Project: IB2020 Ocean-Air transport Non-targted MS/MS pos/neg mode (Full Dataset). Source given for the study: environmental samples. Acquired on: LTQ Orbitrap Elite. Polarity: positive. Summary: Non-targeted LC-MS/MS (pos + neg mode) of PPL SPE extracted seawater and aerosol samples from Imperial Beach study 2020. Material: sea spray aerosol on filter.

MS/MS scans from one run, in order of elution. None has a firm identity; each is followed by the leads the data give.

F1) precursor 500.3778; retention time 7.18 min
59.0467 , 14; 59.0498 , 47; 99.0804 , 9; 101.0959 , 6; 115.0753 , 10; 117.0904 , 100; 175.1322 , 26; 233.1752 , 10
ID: [M+NH4]+ of C24H50O9; a weak lead is PPG (8), CC(O)COC(C)COC(C)COC(C)COC(C)COC(C)COC(C)COC(C)CO or something close to it. A better scan would help confirm this. Estimated probability 0.54.
Fragment ions: 59.0498: C3H7O+; 99.0804: C6H11O+; 101.0959: C6H13O+; 115.0753: C6H11O2+; 117.0904: C6H13O2+; 175.1322: C9H19O3+
Structure candidates for C24H50O9 [M+NH4]+, most likely first: 0.17 PPG (8), CC(O)COC(C)COC(C)COC(C)COC(C)COC(C)COC(C)COC(C)CO; 0.03 CC(O)COC(C)COC(C)COC(C)COCC(C)OCC(C)OCC(C)OCC(C)O; 0.80 none of these

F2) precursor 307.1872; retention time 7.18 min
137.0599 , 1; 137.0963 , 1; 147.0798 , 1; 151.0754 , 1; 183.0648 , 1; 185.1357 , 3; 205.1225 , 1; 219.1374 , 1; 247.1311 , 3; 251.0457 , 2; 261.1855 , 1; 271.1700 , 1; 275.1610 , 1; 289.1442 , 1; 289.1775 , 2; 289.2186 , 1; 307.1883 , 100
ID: The ion is C16H28NaO4+. Another ion of the same compound would help confirm this.

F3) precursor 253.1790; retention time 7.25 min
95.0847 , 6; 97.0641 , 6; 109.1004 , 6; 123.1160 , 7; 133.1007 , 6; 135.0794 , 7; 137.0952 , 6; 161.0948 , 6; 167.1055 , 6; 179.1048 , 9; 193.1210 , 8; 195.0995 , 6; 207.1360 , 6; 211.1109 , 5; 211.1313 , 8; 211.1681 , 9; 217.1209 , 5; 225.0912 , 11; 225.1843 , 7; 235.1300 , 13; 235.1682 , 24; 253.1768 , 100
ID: Mass differences fit H2O to 235.1682, CO to 225.1843, C2H2O to 211.1681, C3H6 to 211.1313. Low-mass fragments fit 137.0952 C9H13O+, 133.1007 C10H13+, 123.1160 C9H15+, 109.1004 C8H13+, 97.0641 C6H9O+, 95.0847 C7H11+.

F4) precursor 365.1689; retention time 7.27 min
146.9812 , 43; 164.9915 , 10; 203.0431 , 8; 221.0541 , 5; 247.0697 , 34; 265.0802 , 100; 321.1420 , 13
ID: Ranked ion formulas (unconfirmed): C14H31NaO7P+, score 0.36.

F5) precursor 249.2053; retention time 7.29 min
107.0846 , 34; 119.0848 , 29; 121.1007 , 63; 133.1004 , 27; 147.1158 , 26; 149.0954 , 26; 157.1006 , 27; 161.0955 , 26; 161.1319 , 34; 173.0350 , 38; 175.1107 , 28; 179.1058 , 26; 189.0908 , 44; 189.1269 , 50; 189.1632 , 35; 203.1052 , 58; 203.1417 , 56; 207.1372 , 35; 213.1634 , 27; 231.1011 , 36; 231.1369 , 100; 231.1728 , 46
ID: Ion formula probably C13H29O4+. This spectrum alone may not be enough to confirm it.

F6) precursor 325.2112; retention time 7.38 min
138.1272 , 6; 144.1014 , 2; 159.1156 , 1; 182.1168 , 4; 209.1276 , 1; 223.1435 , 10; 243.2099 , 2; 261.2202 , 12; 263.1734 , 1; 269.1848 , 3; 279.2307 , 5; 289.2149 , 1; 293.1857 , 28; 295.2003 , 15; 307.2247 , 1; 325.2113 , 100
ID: Likely formula C17H28N2O4 ([M+H]+, ion C17H29N2O4+). Estimated probability 0.83.
Fragment ions: 138.1272: C9H16N+ loss of C8H13NO4; 144.1014: C7H14NO2+ loss of C10H15NO2; 159.1156: C12H15+ loss of C5H14N2O4; 182.1168: C10H16NO2+ loss of C7H13NO2; 209.1276: C11H17N2O2+ loss of C6H12O2; 223.1435: C12H19N2O2+ loss of C5H10O2; 263.1734: C15H23N2O2+ loss of C2H6O2; 269.1848: C14H25N2O3+ loss of C3H4O; 293.1857: C16H25N2O3+ loss of CH4O; 295.2003: C16H27N2O3+ loss of CH2O; 325.2113: C17H29N2O4+ precursor

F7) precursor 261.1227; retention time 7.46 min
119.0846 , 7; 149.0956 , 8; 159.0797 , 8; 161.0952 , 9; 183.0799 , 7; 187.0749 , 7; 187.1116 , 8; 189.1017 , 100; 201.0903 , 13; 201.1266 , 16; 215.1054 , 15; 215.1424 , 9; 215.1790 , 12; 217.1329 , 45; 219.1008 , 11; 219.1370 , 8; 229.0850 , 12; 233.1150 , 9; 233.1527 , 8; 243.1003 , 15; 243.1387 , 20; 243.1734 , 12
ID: Ion formula probably C14H17N2O3+. Estimated probability 0.57.
Fragment ions: 119.0846: C9H11+ loss of C5H6N2O3; 149.0956: C10H13O+ loss of C4H4N2O2; 159.0797: C11H11O+ loss of C3H6N2O2; 161.0952: C11H13O+ loss of C3H4N2O2; 183.0799: C13H11O+ loss of CH6N2O2; 187.0749: C12H11O2+ loss of C2H6N2O; 187.1116: C13H15O+ loss of CH2N2O2; 189.1017: C11H13N2O+ loss of C3H4O2; 201.0903: C13H13O2+ loss of CH4N2O; 217.1329: C13H17N2O+ loss of CO2; 219.1008: C13H15O3+ loss of CH2N2

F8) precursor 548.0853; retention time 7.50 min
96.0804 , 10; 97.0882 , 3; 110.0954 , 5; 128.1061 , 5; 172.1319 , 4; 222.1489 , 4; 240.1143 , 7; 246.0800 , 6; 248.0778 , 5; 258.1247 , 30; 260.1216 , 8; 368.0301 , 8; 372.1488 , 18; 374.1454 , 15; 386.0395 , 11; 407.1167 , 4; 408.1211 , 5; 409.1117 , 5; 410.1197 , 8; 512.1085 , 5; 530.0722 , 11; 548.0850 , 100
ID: Mass differences fit HCl to 512.1085. Low-mass fragments fit 128.1061 C7H14NO+, 96.0804 C6H10N+.

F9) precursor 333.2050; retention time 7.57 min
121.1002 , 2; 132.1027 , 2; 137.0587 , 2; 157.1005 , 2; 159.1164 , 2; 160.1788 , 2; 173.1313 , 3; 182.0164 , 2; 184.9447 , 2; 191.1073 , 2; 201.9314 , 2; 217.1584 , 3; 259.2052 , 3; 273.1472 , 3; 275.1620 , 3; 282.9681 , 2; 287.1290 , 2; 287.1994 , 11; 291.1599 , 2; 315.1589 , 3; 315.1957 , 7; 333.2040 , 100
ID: Likely formula C20H28O4 ([M+H]+, ion C20H29O4+). Estimated probability 0.79.
Fragment ions: 121.1002: C9H13+; 137.0587: C8H9O2+ loss of C12H20O2; 157.1005: C12H13+ loss of C8H16O4; 159.1164: C12H15+ loss of C8H14O4; 173.1313: C13H17+ loss of C7H12O4; 217.1584: C15H21O+ loss of C5H8O3; 259.2052: C18H27O+ loss of C2H2O3; 273.1472: C17H21O3+ loss of C3H8O; 287.1994: C19H27O2+ loss of CH2O2; 333.2040: C20H29O4+ precursor

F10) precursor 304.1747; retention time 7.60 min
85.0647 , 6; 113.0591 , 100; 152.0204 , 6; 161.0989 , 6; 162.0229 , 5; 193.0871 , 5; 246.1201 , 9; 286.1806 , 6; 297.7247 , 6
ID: Ion formula probably C14H26NO6+. Estimated probability 0.63.
Fragment ions: 85.0647: C5H9O+; 113.0591: C6H9O2+ loss of C8H17NO4

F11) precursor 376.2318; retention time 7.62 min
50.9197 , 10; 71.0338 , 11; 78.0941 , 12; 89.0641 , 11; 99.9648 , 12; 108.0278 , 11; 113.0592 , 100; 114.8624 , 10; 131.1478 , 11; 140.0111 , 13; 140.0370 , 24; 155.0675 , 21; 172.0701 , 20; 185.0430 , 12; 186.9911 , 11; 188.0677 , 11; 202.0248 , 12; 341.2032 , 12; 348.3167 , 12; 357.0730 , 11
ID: Ion formula probably C18H34NO7+. Another ion of the same compound would help confirm this.

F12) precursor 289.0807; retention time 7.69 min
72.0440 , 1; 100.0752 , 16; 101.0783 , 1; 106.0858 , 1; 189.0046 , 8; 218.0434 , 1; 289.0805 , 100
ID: Ranked ion formulas (unconfirmed): C14H13N2O5+, score 0.83. If right, neutral C14H12N2O5, [M+H]+. If C14H13N2O5+: peaks explained: 218.0434 C11H8NO4+, 72.0440 C3H6NO+.

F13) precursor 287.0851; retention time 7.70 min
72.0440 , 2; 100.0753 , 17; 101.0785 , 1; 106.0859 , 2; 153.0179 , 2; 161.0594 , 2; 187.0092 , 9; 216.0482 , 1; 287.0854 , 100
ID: Low-mass fragments fit 106.0859 C4H12NO2+, 100.0753 C5H10NO+, 72.0440 C3H6NO+.

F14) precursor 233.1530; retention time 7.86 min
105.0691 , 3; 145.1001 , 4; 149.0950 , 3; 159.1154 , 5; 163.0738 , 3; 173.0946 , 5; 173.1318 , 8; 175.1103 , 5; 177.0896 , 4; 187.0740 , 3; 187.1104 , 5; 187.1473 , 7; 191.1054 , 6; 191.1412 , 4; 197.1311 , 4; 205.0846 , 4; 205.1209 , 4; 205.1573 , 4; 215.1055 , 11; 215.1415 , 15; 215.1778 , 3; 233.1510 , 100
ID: Mass differences fit H2O to 215.1415, C3H6 to 191.1054, CH2O2 to 187.1473, C2H4O2 to 173.1318. Low-mass fragments fit 173.1318 C13H17+, 105.0691 C8H9+.

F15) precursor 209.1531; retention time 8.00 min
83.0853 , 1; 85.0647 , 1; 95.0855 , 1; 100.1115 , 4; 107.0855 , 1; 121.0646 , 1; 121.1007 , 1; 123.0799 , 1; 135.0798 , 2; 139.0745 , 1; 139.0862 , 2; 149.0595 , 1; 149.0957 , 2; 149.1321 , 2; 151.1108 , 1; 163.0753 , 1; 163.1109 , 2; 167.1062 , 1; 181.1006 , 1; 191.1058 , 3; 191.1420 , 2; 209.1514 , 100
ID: Ion formula probably C13H21O2+. Estimated probability 0.81.
Fragment ions: 83.0853: C6H11+ loss of C7H10O2; 85.0647: C5H9O+ loss of C8H12O; 95.0855: C7H11+ loss of C6H10O2; 107.0855: C8H11+ loss of C5H10O2; 121.0646: C8H9O+ loss of C5H12O; 121.1007: C9H13+ loss of C4H8O2; 123.0799: C8H11O+ loss of C5H10O; 135.0798: C9H11O+ loss of C4H10O; 139.0745: C8H11O2+ loss of C5H10; 149.0957: C10H13O+ loss of C3H8O; 149.1321: C11H17+ loss of C2H4O2; 151.1108: C10H15O+ loss of C3H6O; 163.1109: C11H15O+ loss of C2H6O; 167.1062: C10H15O2+ loss of C3H6; 191.1420: C13H19O+ loss of H2O; 209.1514: C13H21O2+ precursor

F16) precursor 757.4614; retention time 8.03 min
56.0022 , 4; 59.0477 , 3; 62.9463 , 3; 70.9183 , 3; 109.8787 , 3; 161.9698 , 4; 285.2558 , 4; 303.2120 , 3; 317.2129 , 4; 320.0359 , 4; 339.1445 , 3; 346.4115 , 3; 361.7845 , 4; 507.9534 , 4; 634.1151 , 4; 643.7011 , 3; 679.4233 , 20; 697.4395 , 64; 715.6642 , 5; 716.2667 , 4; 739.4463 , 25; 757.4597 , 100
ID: Ion formula probably C42H65N2O10+. Estimated probability 0.87.
Fragment ions: 285.2558: C21H33+; 697.4395: C40H61N2O8+ loss of C2H4O2; 757.4597: C42H65N2O10+ precursor
Structure candidates for C42H64N2O10 [M+H]+, most likely first: 0.05 CNCCNCC1(O)C2OC(=O)C=C2C2C(CC3(O)C2(C)CCC2C3(O)CC3CC(C(C)C4CCCC4)CCC4C(O)CCC2(C=O)C34OC(C)=O)C1O (in silico); 0.03 CNCCNCC1(O)C2OC(=O)C=C2C2C(CC3(OC(C)=O)C2(C)CCC2C3(O)CC3CC(C(C)C4CCCC4)CCC4C(O)CCC2(C=O)C34O)C1O (in silico); 0.03 CNCCNCC1(O)C2OC(=O)C=C2C2C(CC3(O)C2(C)CCC2C3(O)CC3CC(C(C)C4CCCC4)CCC4C(OC(C)=O)CCC2(C=O)C34O)C1O (in silico); 0.89 none of these

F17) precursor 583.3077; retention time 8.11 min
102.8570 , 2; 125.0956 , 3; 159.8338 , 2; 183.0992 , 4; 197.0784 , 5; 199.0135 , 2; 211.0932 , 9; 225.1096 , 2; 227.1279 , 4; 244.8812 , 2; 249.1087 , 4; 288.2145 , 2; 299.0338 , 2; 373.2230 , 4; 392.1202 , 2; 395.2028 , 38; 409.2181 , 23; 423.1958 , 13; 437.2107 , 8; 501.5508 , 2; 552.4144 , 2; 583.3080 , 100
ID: Ion formula probably C28H48NaO11+.
Fragment ions: 125.0956: C8H13O+; 183.0992: C8H16NaO3+; 197.0784: C8H14NaO4+; 211.0932: C9H16NaO4+; 225.1096: C10H18NaO4+; 249.1087: C12H18NaO4+; 395.2028: C19H32NaO7+ loss of C9H16O4; 409.2181: C20H34NaO7+ loss of C8H14O4; 583.3080: C28H48NaO11+ precursor

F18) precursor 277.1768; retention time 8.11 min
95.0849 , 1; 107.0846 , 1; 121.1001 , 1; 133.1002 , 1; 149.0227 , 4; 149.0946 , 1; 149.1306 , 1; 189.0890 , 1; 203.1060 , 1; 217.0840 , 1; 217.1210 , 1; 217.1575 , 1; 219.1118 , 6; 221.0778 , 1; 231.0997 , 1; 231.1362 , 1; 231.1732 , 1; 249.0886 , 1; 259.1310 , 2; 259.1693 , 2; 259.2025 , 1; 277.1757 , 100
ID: The ion is C15H26NaO3+. Another ion of the same compound would help confirm this.

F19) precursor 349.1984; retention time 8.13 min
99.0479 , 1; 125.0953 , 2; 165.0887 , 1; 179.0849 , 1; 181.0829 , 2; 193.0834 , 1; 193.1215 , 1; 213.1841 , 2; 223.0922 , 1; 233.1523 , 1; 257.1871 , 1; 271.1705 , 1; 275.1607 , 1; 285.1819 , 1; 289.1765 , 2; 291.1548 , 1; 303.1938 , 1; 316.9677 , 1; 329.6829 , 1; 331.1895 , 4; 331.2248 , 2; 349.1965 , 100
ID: Mass differences fit CH2O2 to 303.1938, C2H4O2 to 289.1765, CH2O2 + H2O to 285.1819. Low-mass fragments fit 125.0953 C8H13O+.

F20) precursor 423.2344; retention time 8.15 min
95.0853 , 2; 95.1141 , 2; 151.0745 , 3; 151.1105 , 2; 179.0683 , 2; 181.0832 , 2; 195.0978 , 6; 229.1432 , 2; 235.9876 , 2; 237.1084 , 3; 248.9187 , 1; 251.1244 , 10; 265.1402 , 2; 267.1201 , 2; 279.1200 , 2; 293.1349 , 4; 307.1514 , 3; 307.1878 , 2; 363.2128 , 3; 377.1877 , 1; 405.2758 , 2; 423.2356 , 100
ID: Ion formula probably C21H36NaO7+. Estimated probability 0.83.
Fragment ions: 95.0853: C7H11+; 151.0745: C9H11O2+; 151.1105: C10H15O+; 181.0832: C8H14NaO3+; 195.0978: C9H16NaO3+; 229.1432: C12H21O4+ loss of C9H15NaO3; 237.1084: C11H18NaO4+ loss of C10H18O3; 251.1244: C12H20NaO4+ loss of C9H16O3; 265.1402: C13H22NaO4+ loss of C8H14O3; 267.1201: C12H20NaO5+ loss of C9H16O2; 279.1200: C13H20NaO5+ loss of C8H16O2; 293.1349: C14H22NaO5+ loss of C7H14O2; 363.2128: C19H32NaO5+ loss of C2H4O2; 423.2356: C21H36NaO7+ precursor

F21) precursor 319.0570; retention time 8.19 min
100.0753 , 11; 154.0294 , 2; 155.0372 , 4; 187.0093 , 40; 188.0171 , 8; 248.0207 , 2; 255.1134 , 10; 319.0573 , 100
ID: Likely formula C10H20N2O2S3 ([M+Na]+, ion C10H20N2NaO2S3+). Estimated probability 0.80.
Fragment ions: 100.0753: C5H10NO+; 154.0294: C5H9NNaOS+ loss of C5H11NOS2; 188.0171: C5H11NNaOS2+ loss of C5H9NOS; 248.0207: C7H15NNaOS3+ loss of C3H5NO; 255.1134: C10H20N2NaO2S+ loss of S2; 319.0573: C10H20N2NaO2S3+ precursor
Structure candidates for C10H20N2O2S3 [M+Na]+, most likely first: 0.20 CCN(CC)C(=O)SSSC(=O)N(CC)CC (in silico); 0.80 none of these

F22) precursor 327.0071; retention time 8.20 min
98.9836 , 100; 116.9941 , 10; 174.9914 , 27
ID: Ion formula probably C9H19Cl3O4P+. Estimated probability 0.88.
Structure candidates for C9H18Cl3O4P [M+H]+, most likely first: 0.30 Tris(1-chloro-2-propyl)phosphate, CC(CCl)OP(=O)(OC(C)CCl)OC(C)CCl; 0.04 Tris(2-chloropropyl) phosphate, CC(Cl)COP(=O)(OCC(C)Cl)OCC(C)Cl; 0.66 none of these
